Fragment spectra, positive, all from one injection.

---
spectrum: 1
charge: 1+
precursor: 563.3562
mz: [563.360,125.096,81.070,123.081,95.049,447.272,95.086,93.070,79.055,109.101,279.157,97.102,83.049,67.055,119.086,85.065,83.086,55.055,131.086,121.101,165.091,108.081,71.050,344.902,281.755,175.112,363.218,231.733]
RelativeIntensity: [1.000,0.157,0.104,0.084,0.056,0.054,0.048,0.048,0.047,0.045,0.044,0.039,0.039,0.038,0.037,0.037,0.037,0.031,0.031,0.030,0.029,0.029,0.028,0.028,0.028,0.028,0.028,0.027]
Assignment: Best ion formula, uncertain: C32H51O8+. This scan alone may not settle the call. Confidence 0.60. Retention 4.7 min.
Assigned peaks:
- 55.055 C4H7+
- 67.055 C5H7+
- 71.050 C4H7O+
- 79.055 C6H7+
- 81.070 C6H9+
- 83.049 C5H7O+
- 83.086 C6H11+
- 85.065 C5H9O+
- 93.070 C7H9+
- 95.049 C6H7O+
- 95.086 C7H11+
- 97.102 C7H13+
- 109.101 C8H13+
- 119.086 C9H11+
- 121.101 C9H13+
- 123.081 C8H11O+
- 125.096 C8H13O+
- 131.086 C10H11+
- 165.091 C10H13O2+
- 175.112 C12H15O+
- 363.218 C21H31O5+
- 563.360 precursor

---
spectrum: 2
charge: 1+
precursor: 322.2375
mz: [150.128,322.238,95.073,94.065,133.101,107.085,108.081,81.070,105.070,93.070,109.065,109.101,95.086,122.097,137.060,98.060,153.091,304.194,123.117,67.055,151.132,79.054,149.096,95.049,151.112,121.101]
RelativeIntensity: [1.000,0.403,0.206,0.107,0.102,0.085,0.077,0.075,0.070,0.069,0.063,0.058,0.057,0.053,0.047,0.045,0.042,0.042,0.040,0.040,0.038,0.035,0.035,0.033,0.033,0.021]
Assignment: Best ion formula, uncertain: C19H32NO3+. Confidence 0.88. Retention 4.7 min.
Assigned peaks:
- 81.070 C6H9+
- 93.070 C7H9+
- 94.065 C6H8N+
- 95.086 C7H11+
- 98.060 C5H8NO+
- 105.070 C8H9+
- 107.085 C8H11+
- 108.081 C7H10N+
- 109.065 C7H9O+
- 109.101 C8H13+
- 122.097 C8H12N+
- 133.101 C10H13+
- 137.060 C8H9O2+
- 150.128 C10H16N+
- 153.091 C9H13O2+
- 322.238 precursor

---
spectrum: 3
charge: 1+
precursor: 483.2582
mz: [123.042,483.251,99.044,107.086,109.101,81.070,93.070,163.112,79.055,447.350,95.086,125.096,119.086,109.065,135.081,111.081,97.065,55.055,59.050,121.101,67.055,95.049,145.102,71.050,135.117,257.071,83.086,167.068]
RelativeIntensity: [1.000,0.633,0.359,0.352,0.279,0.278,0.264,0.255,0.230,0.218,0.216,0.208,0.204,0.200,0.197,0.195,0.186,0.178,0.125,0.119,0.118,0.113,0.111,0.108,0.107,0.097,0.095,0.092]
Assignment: Fragments with one fitting formula: 163.112 C11H15O+, 145.102 C11H13+, 135.117 C10H15+, 135.081 C9H11O+, 121.101 C9H13+, 119.086 C9H11+, 111.081 C7H11O+, 109.101 C8H13+, 109.065 C7H9O+, 107.086 C8H11+, 99.044 C5H7O2+, 97.065 C6H9O+, 95.086 C7H11+, 95.049 C6H7O+, 93.070 C7H9+, 83.086 C6H11+, 81.070 C6H9+, 79.055 C6H7+, 71.050 C4H7O+, 67.055 C5H7+, 59.050 C3H7O+, 55.055 C4H7+. No confident formula. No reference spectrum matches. Retention 4.7 min.

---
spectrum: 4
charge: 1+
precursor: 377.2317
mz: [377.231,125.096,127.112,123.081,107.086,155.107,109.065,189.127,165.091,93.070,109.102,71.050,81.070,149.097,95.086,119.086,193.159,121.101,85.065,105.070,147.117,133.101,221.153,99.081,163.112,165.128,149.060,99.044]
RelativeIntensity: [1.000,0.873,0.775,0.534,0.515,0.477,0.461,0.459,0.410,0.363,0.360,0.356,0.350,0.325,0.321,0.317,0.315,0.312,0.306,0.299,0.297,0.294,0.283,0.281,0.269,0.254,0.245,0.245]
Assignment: Best ion formula, uncertain: C22H33O5+. Confidence 0.84. Retention 4.7 min.
Assigned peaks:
- 71.050 C4H7O+
- 81.070 C6H9+
- 85.065 C5H9O+
- 93.070 C7H9+
- 95.086 C7H11+
- 99.044 C5H7O2+
- 99.081 C6H11O+
- 105.070 C8H9+
- 107.086 C8H11+
- 109.065 C7H9O+
- 109.102 C8H13+
- 119.086 C9H11+
- 121.101 C9H13+
- 123.081 C8H11O+
- 125.096 C8H13O+
- 127.112 C8H15O+
- 133.101 C10H13+
- 147.117 C11H15+
- 149.060 C9H9O2+
- 149.097 C10H13O+
- 155.107 C9H15O2+
- 163.112 C11H15O+
- 165.091 C10H13O2+
- 165.128 C11H17O+
- 189.127 C13H17O+
- 193.159 C13H21O+
- 221.153 C14H21O2+
- 377.231 precursor

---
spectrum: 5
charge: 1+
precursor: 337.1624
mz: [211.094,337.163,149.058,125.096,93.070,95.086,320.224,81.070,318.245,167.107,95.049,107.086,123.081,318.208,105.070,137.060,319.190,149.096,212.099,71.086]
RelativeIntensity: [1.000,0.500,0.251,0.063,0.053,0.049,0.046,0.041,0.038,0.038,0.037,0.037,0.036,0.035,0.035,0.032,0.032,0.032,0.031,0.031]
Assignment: Likely formula C16H26O6 ([M+Na]+, ion C16H26NaO6+). Confidence 0.84. Retention 4.6 min.
Assigned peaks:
- 81.070 C6H9+
- 93.070 C7H9+
- 95.086 C7H11+
- 125.096 C8H13O+
- 149.058 C7H10NaO2+
- 211.094 C9H16NaO4+
- 337.163 precursor

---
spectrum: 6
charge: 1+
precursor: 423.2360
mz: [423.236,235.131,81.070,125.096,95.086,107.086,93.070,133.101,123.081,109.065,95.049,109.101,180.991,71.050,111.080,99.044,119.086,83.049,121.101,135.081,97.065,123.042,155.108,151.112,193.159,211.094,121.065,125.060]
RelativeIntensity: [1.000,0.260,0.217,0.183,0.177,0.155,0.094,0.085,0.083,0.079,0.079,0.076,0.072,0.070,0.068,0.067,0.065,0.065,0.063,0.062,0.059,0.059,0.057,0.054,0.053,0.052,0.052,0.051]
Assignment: Likely formula C21H36O7 ([M+Na]+, ion C21H36NaO7+). Confidence 0.86. Retention 4.7 min.
Assigned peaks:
- 71.050 C4H7O+
- 81.070 C6H9+
- 83.049 C5H7O+
- 93.070 C7H9+
- 95.049 C6H7O+
- 95.086 C7H11+
- 97.065 C6H9O+
- 99.044 C5H7O2+
- 107.086 C8H11+
- 109.065 C7H9O+
- 109.101 C8H13+
- 111.080 C7H11O+
- 119.086 C9H11+
- 121.065 C8H9O+
- 121.101 C9H13+
- 123.042 C5H8NaO2+
- 123.081 C8H11O+
- 125.060 C7H9O2+
- 125.096 C8H13O+
- 133.101 C10H13+
- 135.081 C9H11O+
- 151.112 C10H15O+
- 155.108 C9H15O2+
- 193.159 C13H21O+
- 211.094 C9H16NaO4+
- 235.131 C12H20NaO3+
- 423.236 precursor

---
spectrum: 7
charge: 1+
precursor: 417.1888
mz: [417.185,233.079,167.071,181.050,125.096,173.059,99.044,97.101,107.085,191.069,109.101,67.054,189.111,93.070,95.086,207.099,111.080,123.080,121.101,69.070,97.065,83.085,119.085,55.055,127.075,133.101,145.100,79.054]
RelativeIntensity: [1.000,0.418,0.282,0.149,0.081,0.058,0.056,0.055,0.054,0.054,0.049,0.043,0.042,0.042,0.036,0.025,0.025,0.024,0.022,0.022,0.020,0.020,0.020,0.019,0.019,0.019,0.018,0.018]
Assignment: Fragments with one fitting formula: 125.096 C8H13O+, 121.101 C9H13+, 109.101 C8H13+, 107.085 C8H11+, 97.101 C7H13+, 95.086 C7H11+, 93.070 C7H9+, 69.070 C5H9+, 67.054 C5H7+. Ranked ion formulas (unconfirmed): C21H30NaO7+ (91% of fragment height). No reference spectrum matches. Retention 4.7 min.

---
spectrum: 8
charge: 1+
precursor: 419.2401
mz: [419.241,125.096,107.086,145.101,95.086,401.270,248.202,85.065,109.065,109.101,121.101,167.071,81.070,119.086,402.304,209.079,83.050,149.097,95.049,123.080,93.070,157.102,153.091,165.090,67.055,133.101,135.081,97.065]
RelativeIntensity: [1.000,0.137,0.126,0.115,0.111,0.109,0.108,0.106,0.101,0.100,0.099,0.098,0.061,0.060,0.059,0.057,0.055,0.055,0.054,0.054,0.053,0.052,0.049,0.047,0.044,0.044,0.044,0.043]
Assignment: Likely formula C22H36O6 ([M+Na]+, ion C22H36NaO6+). This scan alone may not settle the call. Confidence 0.73. Retention 4.7 min.
Assigned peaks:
- 67.055 C5H7+
- 81.070 C6H9+
- 83.050 C5H7O+
- 85.065 C5H9O+
- 93.070 C7H9+
- 95.049 C6H7O+
- 95.086 C7H11+
- 97.065 C6H9O+
- 107.086 C8H11+
- 109.065 C7H9O+
- 109.101 C8H13+
- 119.086 C9H11+
- 121.101 C9H13+
- 123.080 C8H11O+
- 125.096 C8H13O+
- 133.101 C10H13+
- 135.081 C9H11O+
- 145.101 C11H13+
- 149.097 C10H13O+
- 153.091 C9H13O2+
- 157.102 C12H13+
- 165.090 C10H13O2+
- 167.071 C9H11O3+
- 209.079 C9H14NaO4+
- 419.241 precursor

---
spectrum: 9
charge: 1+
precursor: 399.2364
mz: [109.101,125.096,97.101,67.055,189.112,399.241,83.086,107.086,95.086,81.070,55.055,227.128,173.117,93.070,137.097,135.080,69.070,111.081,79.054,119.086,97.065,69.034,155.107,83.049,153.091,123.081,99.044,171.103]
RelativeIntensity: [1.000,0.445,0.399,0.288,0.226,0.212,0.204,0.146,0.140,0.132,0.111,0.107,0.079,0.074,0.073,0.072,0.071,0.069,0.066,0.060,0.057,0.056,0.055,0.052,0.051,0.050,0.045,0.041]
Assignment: Likely formula C21H34O7 ([M+H]+, ion C21H35O7+). Confidence 0.72. Retention 4.7 min.
Assigned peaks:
- 55.055 C4H7+
- 67.055 C5H7+
- 69.034 C4H5O+
- 69.070 C5H9+
- 79.054 C6H7+
- 81.070 C6H9+
- 83.049 C5H7O+
- 83.086 C6H11+
- 93.070 C7H9+
- 95.086 C7H11+
- 97.065 C6H9O+
- 97.101 C7H13+
- 99.044 C5H7O2+
- 107.086 C8H11+
- 109.101 C8H13+
- 111.081 C7H11O+
- 119.086 C9H11+
- 123.081 C8H11O+
- 125.096 C8H13O+
- 135.080 C9H11O+
- 137.097 C9H13O+
- 153.091 C9H13O2+
- 155.107 C9H15O2+
- 171.103 C9H15O3+
- 173.117 C9H17O3+
- 189.112 C9H17O4+
- 227.128 C12H19O4+
- 399.241 precursor

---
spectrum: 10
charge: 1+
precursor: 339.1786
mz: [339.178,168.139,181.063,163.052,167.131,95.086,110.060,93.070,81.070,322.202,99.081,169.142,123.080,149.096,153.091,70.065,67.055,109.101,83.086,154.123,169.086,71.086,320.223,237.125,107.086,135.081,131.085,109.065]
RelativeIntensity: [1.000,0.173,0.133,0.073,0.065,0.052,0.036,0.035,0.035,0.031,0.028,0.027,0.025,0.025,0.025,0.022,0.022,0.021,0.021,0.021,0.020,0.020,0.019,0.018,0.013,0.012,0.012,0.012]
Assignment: Fragments with one fitting formula: 168.139 C10H18NO+, 154.123 C9H16NO+, 135.081 C9H11O+, 131.085 C10H11+, 110.060 C6H8NO+, 109.101 C8H13+, 109.065 C7H9O+, 107.086 C8H11+, 99.081 C6H11O+, 95.086 C7H11+, 93.070 C7H9+, 83.086 C6H11+, 81.070 C6H9+, 71.086 C5H11+, 70.065 C4H8N+, 67.055 C5H7+. Ranked ion formulas (unconfirmed): C12H28N4O5P+ (91% of fragment height). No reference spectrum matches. Retention 4.7 min.

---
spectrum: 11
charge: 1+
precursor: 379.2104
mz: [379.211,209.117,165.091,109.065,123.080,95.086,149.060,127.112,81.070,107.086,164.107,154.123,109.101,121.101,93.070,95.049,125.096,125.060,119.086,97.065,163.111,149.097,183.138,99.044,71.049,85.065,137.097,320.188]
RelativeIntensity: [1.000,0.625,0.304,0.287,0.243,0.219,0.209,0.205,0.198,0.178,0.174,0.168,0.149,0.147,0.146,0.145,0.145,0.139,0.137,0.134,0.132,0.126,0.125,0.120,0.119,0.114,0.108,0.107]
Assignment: Best ion formula, uncertain: C21H31O6+. Confidence 0.68. Retention 4.7 min.
Assigned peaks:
- 71.049 C4H7O+
- 81.070 C6H9+
- 85.065 C5H9O+
- 93.070 C7H9+
- 95.049 C6H7O+
- 95.086 C7H11+
- 97.065 C6H9O+
- 99.044 C5H7O2+
- 107.086 C8H11+
- 109.065 C7H9O+
- 109.101 C8H13+
- 119.086 C9H11+
- 121.101 C9H13+
- 123.080 C8H11O+
- 125.060 C7H9O2+
- 125.096 C8H13O+
- 127.112 C8H15O+
- 137.097 C9H13O+
- 149.060 C9H9O2+
- 149.097 C10H13O+
- 163.111 C11H15O+
- 165.091 C10H13O2+
- 183.138 C11H19O2+
- 209.117 C12H17O3+
- 379.211 precursor

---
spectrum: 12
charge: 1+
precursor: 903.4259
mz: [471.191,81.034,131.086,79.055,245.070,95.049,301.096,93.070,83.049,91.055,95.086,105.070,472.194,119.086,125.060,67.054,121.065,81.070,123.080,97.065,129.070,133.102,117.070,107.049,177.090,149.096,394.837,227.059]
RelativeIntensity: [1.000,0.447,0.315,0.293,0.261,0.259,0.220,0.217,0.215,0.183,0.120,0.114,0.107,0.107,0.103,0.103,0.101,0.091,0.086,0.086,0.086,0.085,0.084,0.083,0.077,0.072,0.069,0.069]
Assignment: Fragments with one fitting formula: 149.096 C10H13O+, 133.102 C10H13+, 131.086 C10H11+, 129.070 C10H9+, 125.060 C7H9O2+, 123.080 C8H11O+, 121.065 C8H9O+, 119.086 C9H11+, 117.070 C9H9+, 105.070 C8H9+, 97.065 C6H9O+, 95.086 C7H11+, 95.049 C6H7O+, 93.070 C7H9+, 91.055 C7H7+, 83.049 C5H7O+, 81.070 C6H9+, 81.034 C5H5O+, 79.055 C6H7+, 67.054 C5H7+. Possible markers: 91.055 (benzyl or tropylium). No confident formula. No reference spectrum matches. Retention 4.6 min.

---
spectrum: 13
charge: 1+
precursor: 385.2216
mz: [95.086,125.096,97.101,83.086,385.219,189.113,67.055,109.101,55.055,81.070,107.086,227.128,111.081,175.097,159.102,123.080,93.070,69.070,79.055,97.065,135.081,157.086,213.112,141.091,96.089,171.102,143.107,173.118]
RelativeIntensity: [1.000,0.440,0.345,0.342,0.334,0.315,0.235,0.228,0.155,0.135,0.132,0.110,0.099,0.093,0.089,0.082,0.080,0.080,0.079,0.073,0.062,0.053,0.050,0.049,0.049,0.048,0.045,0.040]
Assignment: Best ion formula, uncertain: C20H33O7+. This scan alone may not settle the call. Confidence 0.72. Retention 4.6 min.
Assigned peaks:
- 55.055 C4H7+
- 67.055 C5H7+
- 69.070 C5H9+
- 79.055 C6H7+
- 81.070 C6H9+
- 83.086 C6H11+
- 93.070 C7H9+
- 95.086 C7H11+
- 97.065 C6H9O+
- 97.101 C7H13+
- 107.086 C8H11+
- 109.101 C8H13+
- 111.081 C7H11O+
- 123.080 C8H11O+
- 125.096 C8H13O+
- 135.081 C9H11O+
- 141.091 C8H13O2+
- 143.107 C8H15O2+
- 157.086 C8H13O3+
- 159.102 C8H15O3+
- 171.102 C9H15O3+
- 175.097 C8H15O4+
- 189.113 C9H17O4+
- 213.112 C11H17O4+
- 227.128 C12H19O4+
- 385.219 precursor

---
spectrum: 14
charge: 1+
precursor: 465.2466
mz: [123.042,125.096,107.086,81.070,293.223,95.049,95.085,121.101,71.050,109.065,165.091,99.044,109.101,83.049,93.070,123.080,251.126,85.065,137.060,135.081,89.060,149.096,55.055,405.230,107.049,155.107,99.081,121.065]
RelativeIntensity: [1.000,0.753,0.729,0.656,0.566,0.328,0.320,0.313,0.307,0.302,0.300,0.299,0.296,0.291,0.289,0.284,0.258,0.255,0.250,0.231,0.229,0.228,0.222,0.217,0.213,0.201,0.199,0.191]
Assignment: Fragments with one fitting formula: 155.107 C9H15O2+, 149.096 C10H13O+, 135.081 C9H11O+, 125.096 C8H13O+, 121.101 C9H13+, 121.065 C8H9O+, 109.101 C8H13+, 109.065 C7H9O+, 107.086 C8H11+, 107.049 C7H7O+, 99.081 C6H11O+, 99.044 C5H7O2+, 95.085 C7H11+, 95.049 C6H7O+, 93.070 C7H9+, 89.060 C4H9O2+, 85.065 C5H9O+, 83.049 C5H7O+, 81.070 C6H9+, 71.050 C4H7O+, 55.055 C4H7+. Possible markers: 89.060 (polyethylene glycol unit). Ranked ion formulas (unconfirmed): C23H38NaO8+ (94% of fragment height). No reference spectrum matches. Retention 4.7 min.

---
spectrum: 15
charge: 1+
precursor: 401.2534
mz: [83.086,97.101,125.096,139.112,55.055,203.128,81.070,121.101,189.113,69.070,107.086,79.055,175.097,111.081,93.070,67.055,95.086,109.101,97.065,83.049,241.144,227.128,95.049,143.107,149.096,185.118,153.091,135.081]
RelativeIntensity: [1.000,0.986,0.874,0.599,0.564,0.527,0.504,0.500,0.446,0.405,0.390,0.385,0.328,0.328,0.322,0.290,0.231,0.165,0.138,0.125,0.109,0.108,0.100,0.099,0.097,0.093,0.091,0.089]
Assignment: Likely formula C21H36O7 ([M+H]+, ion C21H37O7+). This scan alone may not settle the call. Confidence 0.72. Retention 4.7 min.
Assigned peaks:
- 55.055 C4H7+
- 67.055 C5H7+
- 69.070 C5H9+
- 79.055 C6H7+
- 81.070 C6H9+
- 83.049 C5H7O+
- 83.086 C6H11+
- 93.070 C7H9+
- 95.049 C6H7O+
- 95.086 C7H11+
- 97.065 C6H9O+
- 97.101 C7H13+
- 107.086 C8H11+
- 109.101 C8H13+
- 111.081 C7H11O+
- 121.101 C9H13+
- 125.096 C8H13O+
- 135.081 C9H11O+
- 139.112 C9H15O+
- 143.107 C8H15O2+
- 149.096 C10H13O+
- 153.091 C9H13O2+
- 175.097 C8H15O4+
- 185.118 C10H17O3+
- 189.113 C9H17O4+
- 203.128 C10H19O4+
- 227.128 C12H19O4+
- 241.144 C13H21O4+

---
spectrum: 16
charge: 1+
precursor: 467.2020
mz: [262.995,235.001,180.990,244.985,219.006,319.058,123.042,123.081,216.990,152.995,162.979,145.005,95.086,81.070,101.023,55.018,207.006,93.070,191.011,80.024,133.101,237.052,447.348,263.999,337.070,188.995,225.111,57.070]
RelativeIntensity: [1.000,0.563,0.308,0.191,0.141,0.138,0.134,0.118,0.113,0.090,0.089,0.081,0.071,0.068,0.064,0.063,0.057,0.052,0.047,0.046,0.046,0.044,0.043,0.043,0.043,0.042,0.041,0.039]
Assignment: Fragments with one fitting formula: 123.081 C8H11O+, 101.023 C4H5O3+, 95.086 C7H11+, 93.070 C7H9+, 81.070 C6H9+, 55.018 C3H3O+. No confident formula. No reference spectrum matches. Retention 4.6 min.

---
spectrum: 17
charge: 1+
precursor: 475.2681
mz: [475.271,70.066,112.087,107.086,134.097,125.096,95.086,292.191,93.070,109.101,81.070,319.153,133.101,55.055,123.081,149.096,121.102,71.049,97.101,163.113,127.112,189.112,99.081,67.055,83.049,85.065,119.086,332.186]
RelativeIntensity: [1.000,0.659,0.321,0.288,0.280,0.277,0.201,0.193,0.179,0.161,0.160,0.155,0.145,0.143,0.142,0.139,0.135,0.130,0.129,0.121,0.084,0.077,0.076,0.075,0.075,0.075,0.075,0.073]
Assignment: Fragments with one fitting formula: 163.113 C11H15O+, 149.096 C10H13O+, 134.097 C9H12N+, 133.101 C10H13+, 127.112 C8H15O+, 125.096 C8H13O+, 123.081 C8H11O+, 121.102 C9H13+, 119.086 C9H11+, 112.087 C5H10N3+, 109.101 C8H13+, 107.086 C8H11+, 99.081 C6H11O+, 97.101 C7H13+, 95.086 C7H11+, 93.070 C7H9+, 85.065 C5H9O+, 83.049 C5H7O+, 81.070 C6H9+, 71.049 C4H7O+, 70.066 C4H8N+, 67.055 C5H7+, 55.055 C4H7+. Possible markers: 70.066 (proline immonium). No confident formula. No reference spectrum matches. Retention 4.7 min.

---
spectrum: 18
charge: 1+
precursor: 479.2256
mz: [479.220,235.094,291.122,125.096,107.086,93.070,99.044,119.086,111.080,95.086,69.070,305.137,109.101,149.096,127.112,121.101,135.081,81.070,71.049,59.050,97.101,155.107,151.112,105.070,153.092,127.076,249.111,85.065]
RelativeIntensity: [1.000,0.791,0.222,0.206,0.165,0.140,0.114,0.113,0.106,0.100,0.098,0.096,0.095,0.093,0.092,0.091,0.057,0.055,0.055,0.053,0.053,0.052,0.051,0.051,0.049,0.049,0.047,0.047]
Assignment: Fragments with one fitting formula: 155.107 C9H15O2+, 153.092 C9H13O2+, 151.112 C10H15O+, 135.081 C9H11O+, 127.112 C8H15O+, 127.076 C7H11O2+, 125.096 C8H13O+, 121.101 C9H13+, 119.086 C9H11+, 111.080 C7H11O+, 109.101 C8H13+, 107.086 C8H11+, 105.070 C8H9+, 99.044 C5H7O2+, 97.101 C7H13+, 95.086 C7H11+, 93.070 C7H9+, 85.065 C5H9O+, 81.070 C6H9+, 71.049 C4H7O+, 69.070 C5H9+, 59.050 C3H7O+. Ranked ion formulas (unconfirmed): C23H36NaO9+ (100% of fragment height). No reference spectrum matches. Retention 4.7 min.

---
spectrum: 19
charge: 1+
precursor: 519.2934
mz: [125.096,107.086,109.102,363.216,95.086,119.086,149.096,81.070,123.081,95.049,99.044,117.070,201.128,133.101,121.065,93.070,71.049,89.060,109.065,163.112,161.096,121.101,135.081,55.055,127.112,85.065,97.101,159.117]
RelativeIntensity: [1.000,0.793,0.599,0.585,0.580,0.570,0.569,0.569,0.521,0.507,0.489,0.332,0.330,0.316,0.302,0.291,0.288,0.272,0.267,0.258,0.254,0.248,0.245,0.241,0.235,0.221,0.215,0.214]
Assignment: Likely formula C27H44O8 ([M+Na]+, ion C27H44NaO8+). This scan alone may not settle the call. Confidence 0.72. Retention 4.7 min.
Assigned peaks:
- 55.055 C4H7+
- 71.049 C4H7O+
- 81.070 C6H9+
- 85.065 C5H9O+
- 93.070 C7H9+
- 95.049 C6H7O+
- 95.086 C7H11+
- 97.101 C7H13+
- 99.044 C5H7O2+
- 107.086 C8H11+
- 109.065 C7H9O+
- 109.102 C8H13+
- 117.070 C9H9+
- 119.086 C9H11+
- 121.065 C8H9O+
- 121.101 C9H13+
- 123.081 C8H11O+
- 125.096 C8H13O+
- 127.112 C8H15O+
- 133.101 C10H13+
- 135.081 C9H11O+
- 149.096 C10H13O+
- 159.117 C12H15+
- 161.096 C11H13O+
- 163.112 C11H15O+
- 201.128 C14H17O+
Structure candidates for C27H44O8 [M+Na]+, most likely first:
- 5% muristerone a, CC(C)CCC(O)C(C)(O)C1CCC2(O)C3=CC(=O)C4(O)CC(O)C(O)CC4(C)C3C(O)CC12C
- 5% CC(C)(O)CCC(O)C(C)(O)C1CCC2(O)C3=CC(=O)C4(O)CC(O)C(O)CC4(C)C3CCC12C
- 4% Turkesterone, CC(C)(O)CCC(O)C(C)(O)C1CCC2(O)C3=CC(=O)C4CC(O)C(O)CC4(C)C3C(O)CC12C
- 86% something else

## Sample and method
Organism or sample type: Homo sapiens
Instrument: Q Exactive
Preparation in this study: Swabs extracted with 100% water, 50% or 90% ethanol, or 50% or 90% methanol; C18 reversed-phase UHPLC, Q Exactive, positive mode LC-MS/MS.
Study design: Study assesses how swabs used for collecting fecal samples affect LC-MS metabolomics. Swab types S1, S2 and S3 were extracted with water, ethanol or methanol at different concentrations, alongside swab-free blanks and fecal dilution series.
Extract: 50% ethanol
Method: C18 RP-UHPLC Q Exactive positive
Swab type: S3
Material: feces
Project: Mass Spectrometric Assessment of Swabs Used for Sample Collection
Keywords: Swab, metabolomics, GNPS, feces
MassIVE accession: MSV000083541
